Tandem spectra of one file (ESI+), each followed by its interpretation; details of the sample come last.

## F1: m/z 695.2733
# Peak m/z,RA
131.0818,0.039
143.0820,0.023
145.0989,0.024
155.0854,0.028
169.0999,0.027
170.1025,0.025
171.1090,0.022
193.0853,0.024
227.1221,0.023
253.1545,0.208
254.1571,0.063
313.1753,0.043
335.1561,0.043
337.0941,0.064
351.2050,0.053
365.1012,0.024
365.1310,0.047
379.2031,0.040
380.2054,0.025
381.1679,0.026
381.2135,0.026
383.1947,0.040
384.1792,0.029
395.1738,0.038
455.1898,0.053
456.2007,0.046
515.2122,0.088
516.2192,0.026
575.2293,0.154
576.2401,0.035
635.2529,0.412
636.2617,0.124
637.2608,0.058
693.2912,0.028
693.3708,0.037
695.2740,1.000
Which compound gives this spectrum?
Losses from the precursor: C2H4O2 to 635.2529, C6H12O6 to 515.2122. Retention 329 s.

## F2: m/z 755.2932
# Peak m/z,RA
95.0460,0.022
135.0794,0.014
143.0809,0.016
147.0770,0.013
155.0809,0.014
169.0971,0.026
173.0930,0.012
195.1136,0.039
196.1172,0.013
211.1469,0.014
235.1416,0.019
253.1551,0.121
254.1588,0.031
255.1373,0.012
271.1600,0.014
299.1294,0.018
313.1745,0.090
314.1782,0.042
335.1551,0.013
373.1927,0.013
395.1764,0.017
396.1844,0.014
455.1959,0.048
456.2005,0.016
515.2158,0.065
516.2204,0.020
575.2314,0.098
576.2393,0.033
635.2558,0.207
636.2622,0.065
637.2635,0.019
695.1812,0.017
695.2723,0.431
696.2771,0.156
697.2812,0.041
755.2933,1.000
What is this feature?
Losses from the precursor: C2H4O2 to 695.2723, C6H12O6 to 575.2314. Retention 330 s.

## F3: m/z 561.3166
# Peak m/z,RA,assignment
83.0828,0.158,
97.0982,0.268,
107.0830,0.107,
111.0780,0.152,C5H12NaO+
125.0942,0.747,C6H14NaO+
129.0883,0.172,
139.0744,0.190,
153.0875,0.146,C7H14NaO2+
157.0827,0.535,C6H14NaO3+
171.0991,0.377,C7H16NaO3+
175.0932,0.354,
189.1095,1.000,
213.1088,0.644,C9H18NaO4+
227.1244,0.966,C10H20NaO4+
228.1268,0.192,
231.1196,0.298,
245.1349,0.478,
246.1384,0.090,
337.0947,0.099,
355.2052,0.548,
356.2035,0.111,
369.2208,0.289,
370.2254,0.110,
371.2013,0.090,C24H28NaO2+ (C9H18O4 lost)
373.2142,0.530,
374.2195,0.141,
383.1998,0.146,C25H28NaO2+ (C8H18O4 lost)
387.2307,0.421,
401.2103,0.377,C25H30NaO3+ (C8H16O3 lost)
402.2118,0.141,
415.2234,0.199,C26H32NaO3+ (C7H14O3 lost)
525.2944,0.327,
526.2943,0.124,
543.3027,0.370,C33H44NaO5+ (H2O lost)
544.3093,0.127,
559.3102,0.266,
What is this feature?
Best ion formula, uncertain: C33H46NaO6+. This ion alone may not settle the call. Retention 331 s.

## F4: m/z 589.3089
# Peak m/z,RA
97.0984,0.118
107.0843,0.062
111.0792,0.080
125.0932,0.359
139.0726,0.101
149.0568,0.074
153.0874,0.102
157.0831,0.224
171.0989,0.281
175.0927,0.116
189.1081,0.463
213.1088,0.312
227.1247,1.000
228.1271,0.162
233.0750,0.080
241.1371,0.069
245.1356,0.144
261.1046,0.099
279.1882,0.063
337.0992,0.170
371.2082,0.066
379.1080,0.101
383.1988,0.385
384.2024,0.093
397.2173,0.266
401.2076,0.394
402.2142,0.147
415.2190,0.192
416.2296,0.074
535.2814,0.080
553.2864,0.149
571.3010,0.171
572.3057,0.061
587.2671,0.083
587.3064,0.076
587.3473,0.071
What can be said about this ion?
Losses from the precursor: H2O to 571.3010, 2 H2O to 553.2864. Retention 340 s.

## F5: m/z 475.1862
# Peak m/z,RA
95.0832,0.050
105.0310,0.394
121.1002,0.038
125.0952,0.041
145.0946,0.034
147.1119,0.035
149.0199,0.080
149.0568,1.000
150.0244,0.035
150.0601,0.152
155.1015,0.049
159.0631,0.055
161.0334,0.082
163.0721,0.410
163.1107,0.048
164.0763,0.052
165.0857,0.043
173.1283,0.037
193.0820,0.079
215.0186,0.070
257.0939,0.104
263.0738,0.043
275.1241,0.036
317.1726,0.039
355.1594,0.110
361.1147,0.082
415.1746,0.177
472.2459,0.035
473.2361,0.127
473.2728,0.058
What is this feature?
Unassigned. Retention 342 s.

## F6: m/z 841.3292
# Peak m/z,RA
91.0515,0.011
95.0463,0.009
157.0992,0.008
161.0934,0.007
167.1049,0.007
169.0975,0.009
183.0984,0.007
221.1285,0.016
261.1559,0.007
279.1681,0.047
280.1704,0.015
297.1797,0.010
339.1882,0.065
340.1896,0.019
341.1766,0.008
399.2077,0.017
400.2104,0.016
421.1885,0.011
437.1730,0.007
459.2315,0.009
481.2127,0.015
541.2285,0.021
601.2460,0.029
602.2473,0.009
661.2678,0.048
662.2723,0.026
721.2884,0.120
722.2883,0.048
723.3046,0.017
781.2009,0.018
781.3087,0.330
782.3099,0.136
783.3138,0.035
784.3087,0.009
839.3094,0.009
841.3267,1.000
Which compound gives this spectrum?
Losses from the precursor: C2H4O2 to 781.3087, C6H12O6 to 661.2678. Retention 342 s.

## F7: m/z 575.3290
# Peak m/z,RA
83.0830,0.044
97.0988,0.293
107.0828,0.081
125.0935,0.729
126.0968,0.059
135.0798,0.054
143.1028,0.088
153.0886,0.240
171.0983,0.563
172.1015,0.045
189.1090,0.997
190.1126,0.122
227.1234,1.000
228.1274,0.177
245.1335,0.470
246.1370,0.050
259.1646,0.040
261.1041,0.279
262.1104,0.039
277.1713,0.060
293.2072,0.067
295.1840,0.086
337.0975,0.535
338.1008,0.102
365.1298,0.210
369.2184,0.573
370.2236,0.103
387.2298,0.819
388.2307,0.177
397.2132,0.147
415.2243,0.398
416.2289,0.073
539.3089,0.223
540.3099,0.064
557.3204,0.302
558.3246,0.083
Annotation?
Losses from the precursor: H2O to 557.3204, 2 H2O to 539.3089. Retention 343 s.

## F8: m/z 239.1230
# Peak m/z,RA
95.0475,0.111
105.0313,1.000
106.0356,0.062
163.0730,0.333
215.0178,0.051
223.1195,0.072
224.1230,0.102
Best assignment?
Candidate ion formulas, none certain: C8H19N2O6+, score 0.22. Retention 346 s.

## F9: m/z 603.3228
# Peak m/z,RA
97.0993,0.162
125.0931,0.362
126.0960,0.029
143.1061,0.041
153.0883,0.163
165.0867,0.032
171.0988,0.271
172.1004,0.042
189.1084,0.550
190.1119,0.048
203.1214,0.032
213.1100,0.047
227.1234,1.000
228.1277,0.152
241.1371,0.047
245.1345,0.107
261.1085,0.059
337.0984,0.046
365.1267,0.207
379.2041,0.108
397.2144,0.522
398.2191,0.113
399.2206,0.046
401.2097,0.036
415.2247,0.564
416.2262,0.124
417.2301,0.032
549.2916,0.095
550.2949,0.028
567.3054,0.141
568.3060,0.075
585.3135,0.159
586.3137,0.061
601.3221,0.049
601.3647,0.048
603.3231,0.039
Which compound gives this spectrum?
Losses from the precursor: H2O to 585.3135, 2 H2O to 567.3054. Fragments with one fitting formula: 97.0993 C7H13+. Retention 351 s.

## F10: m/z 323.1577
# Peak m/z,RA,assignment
91.0521,0.068,C2H7N2O2+
105.0661,0.167,C3H9N2O2+
107.0451,0.200,C2H7N2O3+
121.0621,0.071,C3H9N2O3+
123.0414,0.091,C2H7N2O4+
133.0612,0.424,C4H9N2O3+ (C12H14O2 lost)
145.0609,0.089,C5H9N2O3+ (C11H14O2 lost)
146.0699,0.090,
147.0773,0.194,C5H11N2O3+ (C11H12O2 lost)
151.0728,0.448,C4H11N2O4+ (C12H12O lost)
157.0610,0.082,C6H9N2O3+ (C10H14O2 lost)
157.0982,0.068,C7H13N2O2+ (C9H10O3 lost)
159.0753,0.069,C6H11N2O3+ (C10H12O2 lost)
161.0573,0.763,C5H9N2O4+ (C11H14O lost)
162.0602,0.077,
171.0800,0.080,C12H11O+ (C4H12N2O4 lost)
172.0817,0.068,
174.0652,0.071,
175.0697,0.127,C6H11N2O4+ (C10H12O lost)
176.0801,1.000,
177.0860,0.223,
188.0779,0.067,
189.0877,0.101,C7H13N2O4+ (C9H10O lost)
197.0068,0.067,
202.0981,0.075,
204.1076,0.080,
215.0175,0.108,
243.0967,0.101,C10H15N2O5+ (C6H8 lost)
251.1017,0.088,C12H15N2O4+ (C4H8O lost)
259.1633,0.170,
267.0949,0.086,C12H15N2O5+ (C4H8 lost)
269.1076,0.091,
281.1087,0.104,
321.1053,0.156,
321.1959,0.152,
323.1591,0.094,C16H23N2O5+ (precursor)
What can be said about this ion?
Best ion formula, uncertain: C16H23N2O5+. This spectrum alone may not be enough to confirm it. Retention 352 s.

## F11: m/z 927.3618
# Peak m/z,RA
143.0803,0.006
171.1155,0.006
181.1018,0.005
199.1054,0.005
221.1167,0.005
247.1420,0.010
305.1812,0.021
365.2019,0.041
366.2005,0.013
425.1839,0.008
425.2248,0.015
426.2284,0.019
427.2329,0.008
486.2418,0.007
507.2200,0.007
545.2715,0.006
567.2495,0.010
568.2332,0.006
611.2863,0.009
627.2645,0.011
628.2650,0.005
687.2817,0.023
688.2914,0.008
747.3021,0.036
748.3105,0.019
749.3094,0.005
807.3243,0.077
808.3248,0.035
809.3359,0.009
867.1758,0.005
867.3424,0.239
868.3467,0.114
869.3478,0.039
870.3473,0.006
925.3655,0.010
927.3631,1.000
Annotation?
Losses from the precursor: C2H4O2 to 867.3424, C6H12O6 to 747.3021. Retention 353 s.

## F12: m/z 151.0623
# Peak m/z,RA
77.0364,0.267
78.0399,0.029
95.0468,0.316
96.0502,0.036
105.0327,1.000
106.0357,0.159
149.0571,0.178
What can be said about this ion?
C6H7N4O+; most likely C6H6N4O as [M+H]+. No structure assigned. A better scan would help confirm this. Retention 361 s.

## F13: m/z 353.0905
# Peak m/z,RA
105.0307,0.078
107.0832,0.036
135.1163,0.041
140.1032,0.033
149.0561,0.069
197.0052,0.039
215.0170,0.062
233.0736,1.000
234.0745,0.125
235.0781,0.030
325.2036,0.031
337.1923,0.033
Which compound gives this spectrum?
Candidate ion formulas, none certain: C14H17N4O5S+, score 0.13. Retention 372 s.

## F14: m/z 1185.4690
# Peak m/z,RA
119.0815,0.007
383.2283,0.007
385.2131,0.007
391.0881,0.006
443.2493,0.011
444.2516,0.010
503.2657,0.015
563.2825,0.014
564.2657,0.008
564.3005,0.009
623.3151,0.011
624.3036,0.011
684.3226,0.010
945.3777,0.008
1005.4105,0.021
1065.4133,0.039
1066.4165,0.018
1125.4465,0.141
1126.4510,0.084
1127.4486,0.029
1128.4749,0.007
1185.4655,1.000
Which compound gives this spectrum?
Losses from the precursor: C2H4O2 to 1125.4465, C6H12O6 to 1005.4105. Retention 378 s.

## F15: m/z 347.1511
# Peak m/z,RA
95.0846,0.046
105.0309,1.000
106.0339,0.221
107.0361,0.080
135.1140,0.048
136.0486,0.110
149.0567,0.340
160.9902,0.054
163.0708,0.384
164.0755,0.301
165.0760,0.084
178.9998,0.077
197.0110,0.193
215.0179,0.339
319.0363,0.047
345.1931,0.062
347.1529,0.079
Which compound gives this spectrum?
Best ion formula, uncertain: C19H23O6+. This spectrum alone may not be enough to confirm it. Some main peaks are unassigned, so the spectrum may be mixed. Retention 394 s.

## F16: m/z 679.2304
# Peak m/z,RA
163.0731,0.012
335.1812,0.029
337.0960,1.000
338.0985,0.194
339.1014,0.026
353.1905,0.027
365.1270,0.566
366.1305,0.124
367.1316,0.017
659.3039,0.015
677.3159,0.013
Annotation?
Candidate ion formulas, none certain: C26H39N4O17+, score 0.10. Retention 395 s.

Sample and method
Species: Homo sapiens
Mass spectrometer: maXis
Preparation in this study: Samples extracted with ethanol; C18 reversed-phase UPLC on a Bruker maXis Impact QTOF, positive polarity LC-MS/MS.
Method: C18 RP-UPLC maXis Impact positive mode
Material: feces
Clinical group: healthy late preterm infant
